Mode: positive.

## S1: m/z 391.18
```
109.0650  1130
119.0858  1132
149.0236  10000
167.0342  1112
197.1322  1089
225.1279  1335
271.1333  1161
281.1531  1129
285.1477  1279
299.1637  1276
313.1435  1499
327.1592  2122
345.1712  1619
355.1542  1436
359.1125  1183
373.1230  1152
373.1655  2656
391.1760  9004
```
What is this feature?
By mass alone: 119.0858 C9H11+, 109.0650 C7H9O+. No confident formula. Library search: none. RT 6.2 min.

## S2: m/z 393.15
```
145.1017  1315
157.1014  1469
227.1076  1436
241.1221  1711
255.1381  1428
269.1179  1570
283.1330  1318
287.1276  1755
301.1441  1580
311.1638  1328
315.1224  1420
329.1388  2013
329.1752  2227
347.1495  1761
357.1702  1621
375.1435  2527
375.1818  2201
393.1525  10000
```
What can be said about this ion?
Reads as calcium adduct ion (CaC15H31NO6S+). Confidence 0.73. RT 6.2 min.

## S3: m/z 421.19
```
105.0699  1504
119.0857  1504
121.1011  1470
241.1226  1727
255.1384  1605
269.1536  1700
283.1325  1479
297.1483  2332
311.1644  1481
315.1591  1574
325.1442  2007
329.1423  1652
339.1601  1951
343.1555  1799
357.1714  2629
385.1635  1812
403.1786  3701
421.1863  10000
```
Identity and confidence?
Reads as calcium adduct ion (CaC18H36NO5Cl+). Confidence 0.57. RT 6.2 min.

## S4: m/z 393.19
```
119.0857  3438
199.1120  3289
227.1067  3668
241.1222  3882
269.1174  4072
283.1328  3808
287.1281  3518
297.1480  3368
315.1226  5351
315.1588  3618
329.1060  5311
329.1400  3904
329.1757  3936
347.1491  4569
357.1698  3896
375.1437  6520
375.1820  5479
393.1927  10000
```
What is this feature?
Reads as calcium adduct ion (CaC15H33N2O7+). Confidence 0.55. RT 6.2 min.

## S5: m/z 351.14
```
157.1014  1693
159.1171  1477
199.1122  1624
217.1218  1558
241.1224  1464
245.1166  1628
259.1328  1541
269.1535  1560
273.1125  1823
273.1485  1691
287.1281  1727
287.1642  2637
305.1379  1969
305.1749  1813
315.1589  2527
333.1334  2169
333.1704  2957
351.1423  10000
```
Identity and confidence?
Reads as calcium adduct ion (CaC16H27N2O2S+). Confidence 0.53. RT 6.2 min.

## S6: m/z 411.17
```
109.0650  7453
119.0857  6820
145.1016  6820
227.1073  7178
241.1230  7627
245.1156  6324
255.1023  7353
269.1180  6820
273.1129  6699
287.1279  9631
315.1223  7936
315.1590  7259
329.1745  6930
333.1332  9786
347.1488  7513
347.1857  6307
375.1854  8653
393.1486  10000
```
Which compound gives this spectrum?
Reads as calcium adduct ion (CaC16H34NO6Cl+). A better scan would help confirm this. Confidence 0.72. RT 6.2 min.

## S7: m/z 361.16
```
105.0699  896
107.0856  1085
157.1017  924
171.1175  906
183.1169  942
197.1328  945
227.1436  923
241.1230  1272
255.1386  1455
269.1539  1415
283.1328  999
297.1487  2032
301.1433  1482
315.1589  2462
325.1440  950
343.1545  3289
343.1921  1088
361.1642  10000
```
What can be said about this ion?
Reads as calcium adduct ion (CaC15H31NO4S+). Confidence 0.52. RT 6.3 min.

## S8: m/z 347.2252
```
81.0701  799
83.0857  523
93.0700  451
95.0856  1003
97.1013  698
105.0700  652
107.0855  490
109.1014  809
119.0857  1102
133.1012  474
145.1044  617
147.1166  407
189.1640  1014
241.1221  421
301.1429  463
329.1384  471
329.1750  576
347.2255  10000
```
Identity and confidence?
By mass alone: 147.1166 C11H15+, 119.0857 C9H11+, 109.1014 C8H13+, 107.0855 C8H11+, 105.0700 C8H9+, 97.1013 C7H13+, 95.0856 C7H11+, 93.0700 C7H9+, 83.0857 C6H11+, 81.0701 C6H9+. No confident formula. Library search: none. RT 6.4 min.

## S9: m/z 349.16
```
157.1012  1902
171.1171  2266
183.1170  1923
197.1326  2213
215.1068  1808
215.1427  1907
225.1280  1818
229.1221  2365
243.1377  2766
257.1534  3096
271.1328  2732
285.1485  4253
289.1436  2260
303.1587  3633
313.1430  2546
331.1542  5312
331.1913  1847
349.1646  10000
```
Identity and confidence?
No confident formula. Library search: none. RT 6.4 min.

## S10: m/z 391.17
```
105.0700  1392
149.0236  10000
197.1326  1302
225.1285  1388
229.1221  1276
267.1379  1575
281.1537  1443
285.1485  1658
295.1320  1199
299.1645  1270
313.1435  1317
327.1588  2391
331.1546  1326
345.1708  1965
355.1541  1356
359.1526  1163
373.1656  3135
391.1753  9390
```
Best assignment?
Reads as calcium adduct ion (CaC16H33NO5S+). Confidence 0.53. RT 6.4 min.

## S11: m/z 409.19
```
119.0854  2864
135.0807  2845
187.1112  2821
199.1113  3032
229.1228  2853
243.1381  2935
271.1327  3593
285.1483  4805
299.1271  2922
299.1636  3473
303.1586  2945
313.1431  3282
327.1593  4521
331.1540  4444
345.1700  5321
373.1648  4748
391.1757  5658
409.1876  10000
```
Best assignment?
Reads as calcium adduct ion (CaC17H36NO5Cl+). A better scan would help confirm this. Confidence 0.79. RT 6.4 min.

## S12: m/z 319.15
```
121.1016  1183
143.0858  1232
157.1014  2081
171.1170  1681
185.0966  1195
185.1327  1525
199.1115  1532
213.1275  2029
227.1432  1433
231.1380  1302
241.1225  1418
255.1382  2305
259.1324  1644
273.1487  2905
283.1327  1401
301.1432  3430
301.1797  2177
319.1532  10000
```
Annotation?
By mass alone: 143.0858 C11H11+. No confident formula. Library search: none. RT 6.4 min.

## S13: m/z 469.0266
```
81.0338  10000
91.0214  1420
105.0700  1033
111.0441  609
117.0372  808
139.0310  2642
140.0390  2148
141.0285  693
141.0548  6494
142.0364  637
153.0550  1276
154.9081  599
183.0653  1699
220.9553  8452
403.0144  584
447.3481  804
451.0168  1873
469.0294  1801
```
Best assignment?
By mass alone: 153.0550 C8H9O3+, 141.0548 C7H9O3+, 111.0441 C6H7O2+, 105.0700 C8H9+, 81.0338 C5H5O+. No confident formula. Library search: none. RT 6.5 min.

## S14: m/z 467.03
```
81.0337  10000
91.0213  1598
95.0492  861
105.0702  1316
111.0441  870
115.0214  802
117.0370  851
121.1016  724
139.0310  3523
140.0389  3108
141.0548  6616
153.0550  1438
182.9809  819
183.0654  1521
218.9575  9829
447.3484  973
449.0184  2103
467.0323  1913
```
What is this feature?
By mass alone: 153.0550 C8H9O3+, 141.0548 C7H9O3+, 121.1016 C9H13+, 111.0441 C6H7O2+, 105.0702 C8H9+, 95.0492 C6H7O+, 81.0337 C5H5O+. No confident formula. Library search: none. RT 6.5 min.

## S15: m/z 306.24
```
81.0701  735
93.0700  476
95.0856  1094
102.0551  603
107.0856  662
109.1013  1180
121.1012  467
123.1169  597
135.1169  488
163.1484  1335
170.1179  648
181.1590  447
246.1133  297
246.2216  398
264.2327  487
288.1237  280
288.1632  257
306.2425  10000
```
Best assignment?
By mass alone: 170.1179 C9H16NO2+, 123.1169 C9H15+, 109.1013 C8H13+, 102.0551 C4H8NO2+, 95.0856 C7H11+, 93.0700 C7H9+, 81.0701 C6H9+. No confident formula. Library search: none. RT 6.5 min.

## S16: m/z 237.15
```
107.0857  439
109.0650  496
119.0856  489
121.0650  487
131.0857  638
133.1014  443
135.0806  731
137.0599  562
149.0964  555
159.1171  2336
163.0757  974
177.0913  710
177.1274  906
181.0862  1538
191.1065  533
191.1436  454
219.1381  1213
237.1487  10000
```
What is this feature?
By mass alone: 149.0964 C10H13O+, 135.0806 C9H11O+, 131.0857 C10H11+, 121.0650 C8H9O+, 119.0856 C9H11+, 109.0650 C7H9O+, 107.0857 C8H11+. No confident formula. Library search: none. RT 6.6 min.

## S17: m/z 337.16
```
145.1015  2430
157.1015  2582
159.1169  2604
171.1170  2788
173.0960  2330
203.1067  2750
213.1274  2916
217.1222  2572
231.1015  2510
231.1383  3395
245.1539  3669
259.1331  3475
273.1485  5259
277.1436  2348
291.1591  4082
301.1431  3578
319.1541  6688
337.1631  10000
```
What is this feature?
Reads as calcium adduct ion (CaC13H31NO4S+). Confidence 0.57. RT 6.6 min.

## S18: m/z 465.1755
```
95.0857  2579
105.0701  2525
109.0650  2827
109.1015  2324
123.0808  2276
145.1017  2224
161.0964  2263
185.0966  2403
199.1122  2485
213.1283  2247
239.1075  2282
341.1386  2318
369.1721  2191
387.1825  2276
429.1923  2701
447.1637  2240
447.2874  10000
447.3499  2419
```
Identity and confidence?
By mass alone: 123.0808 C8H11O+, 109.1015 C8H13+, 109.0650 C7H9O+, 105.0701 C8H9+, 95.0857 C7H11+. No confident formula. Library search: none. RT 6.7 min.

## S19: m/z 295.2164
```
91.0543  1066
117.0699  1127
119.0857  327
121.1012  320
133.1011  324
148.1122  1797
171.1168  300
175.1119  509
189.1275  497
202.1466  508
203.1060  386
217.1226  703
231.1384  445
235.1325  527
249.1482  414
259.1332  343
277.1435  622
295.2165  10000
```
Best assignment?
Possibly a dimer of the ion at 148.1122. By mass alone: 148.1122 C10H14N+, 121.1012 C9H13+, 119.0857 C9H11+, 117.0699 C9H9+, 91.0543 C7H7+. No confident formula. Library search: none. RT 6.7 min.

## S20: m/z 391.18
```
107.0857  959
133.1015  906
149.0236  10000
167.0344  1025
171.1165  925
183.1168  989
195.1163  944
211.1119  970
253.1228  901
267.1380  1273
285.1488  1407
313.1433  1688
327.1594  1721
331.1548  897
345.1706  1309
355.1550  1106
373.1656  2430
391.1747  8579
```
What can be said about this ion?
By mass alone: 107.0857 C8H11+. No confident formula. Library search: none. RT 6.8 min.

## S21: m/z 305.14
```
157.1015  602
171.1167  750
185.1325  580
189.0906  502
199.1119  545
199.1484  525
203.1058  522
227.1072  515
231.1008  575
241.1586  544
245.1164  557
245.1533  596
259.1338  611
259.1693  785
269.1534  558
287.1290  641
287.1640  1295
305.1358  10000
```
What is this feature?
No confident formula. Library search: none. RT 6.8 min.

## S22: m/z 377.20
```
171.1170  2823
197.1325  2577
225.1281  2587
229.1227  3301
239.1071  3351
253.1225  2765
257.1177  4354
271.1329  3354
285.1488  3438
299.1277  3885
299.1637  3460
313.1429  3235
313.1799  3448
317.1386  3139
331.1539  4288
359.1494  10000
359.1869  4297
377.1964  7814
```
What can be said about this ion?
No confident formula. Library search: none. RT 6.9 min.

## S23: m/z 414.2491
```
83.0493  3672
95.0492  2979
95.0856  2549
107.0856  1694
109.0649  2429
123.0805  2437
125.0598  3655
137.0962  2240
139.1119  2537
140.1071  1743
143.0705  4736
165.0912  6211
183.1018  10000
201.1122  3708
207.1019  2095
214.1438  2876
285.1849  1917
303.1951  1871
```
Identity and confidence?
By mass alone: 143.0705 C7H11O3+, 140.1071 C8H14NO+, 139.1119 C9H15O+, 137.0962 C9H13O+, 125.0598 C7H9O2+, 123.0805 C8H11O+, 109.0649 C7H9O+, 107.0856 C8H11+, 95.0856 C7H11+, 95.0492 C6H7O+, 83.0493 C5H7O+. No confident formula. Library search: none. RT 6.9 min.

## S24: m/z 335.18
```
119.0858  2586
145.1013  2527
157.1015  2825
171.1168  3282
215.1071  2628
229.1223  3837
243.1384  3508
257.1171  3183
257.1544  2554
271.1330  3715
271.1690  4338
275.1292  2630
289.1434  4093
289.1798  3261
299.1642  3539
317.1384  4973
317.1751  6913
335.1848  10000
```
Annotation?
Reads as calcium adduct ion (CaC14H33NO3S+). Confidence 0.58. RT 6.9 min.

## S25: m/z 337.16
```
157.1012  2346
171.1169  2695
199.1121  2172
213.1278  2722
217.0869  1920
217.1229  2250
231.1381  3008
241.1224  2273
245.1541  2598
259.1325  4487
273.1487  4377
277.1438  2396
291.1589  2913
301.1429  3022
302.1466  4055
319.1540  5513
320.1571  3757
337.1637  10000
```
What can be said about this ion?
Reads as calcium adduct ion (CaC13H31NO4S+). Confidence 0.57. RT 7.0 min.

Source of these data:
Source given for the study: environmental samples
MS platform: Q Exactive
Preparation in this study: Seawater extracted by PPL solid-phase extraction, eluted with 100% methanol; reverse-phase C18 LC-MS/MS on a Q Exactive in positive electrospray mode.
Sample metadata: method: C18 reverse phase, positive ESI, Q Exactive; latitude and longitude as deposited: 34.85 N, 121.49 W; extract: PPL solid-phase extraction, methanol elution; material: seawater dissolved organic matter
Project: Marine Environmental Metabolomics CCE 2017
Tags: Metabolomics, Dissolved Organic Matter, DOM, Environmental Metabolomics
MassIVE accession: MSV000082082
